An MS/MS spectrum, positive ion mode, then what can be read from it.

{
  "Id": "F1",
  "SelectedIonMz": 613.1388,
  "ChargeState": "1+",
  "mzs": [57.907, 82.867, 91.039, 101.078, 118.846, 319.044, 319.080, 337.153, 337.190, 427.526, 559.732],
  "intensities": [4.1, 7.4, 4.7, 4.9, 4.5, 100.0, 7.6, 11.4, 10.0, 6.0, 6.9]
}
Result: Likely formula C26H28O17 ([M+H]+, ion C26H29O17+). This scan alone may not settle the call. Retention time: 4.0 min.
Possible structures for C26H28O17 [M+H]+ (probability): O=c1c(OC2OC(CO)C(O)C(O)C2O)c(-c2cc(O)c(O)c(OC3OCC(O)C(O)C3O)c2)oc2cc(O)cc(O)c12 0.09; O=c1c(OC2OC(CO)C(O)C(O)C2OC2OCC(O)C(O)C2O)c(-c2cc(O)c(O)c(O)c2)oc2cc(O)cc(O)c12 0.04; O=c1c(OC2OC(COC3OCC(O)C(O)C3O)C(O)C(O)C2O)c(-c2cc(O)c(O)c(O)c2)oc2cc(O)cc(O)c12 0.03; other 0.84
Annotated peaks: m/z 91.039 C3H7O3+; m/z 319.044 C15H11O8+; m/z 319.080 C16H15O7+

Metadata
Source: Saxifraga stolonifera
Mass spectrometer: Orbitrap Fusion
Study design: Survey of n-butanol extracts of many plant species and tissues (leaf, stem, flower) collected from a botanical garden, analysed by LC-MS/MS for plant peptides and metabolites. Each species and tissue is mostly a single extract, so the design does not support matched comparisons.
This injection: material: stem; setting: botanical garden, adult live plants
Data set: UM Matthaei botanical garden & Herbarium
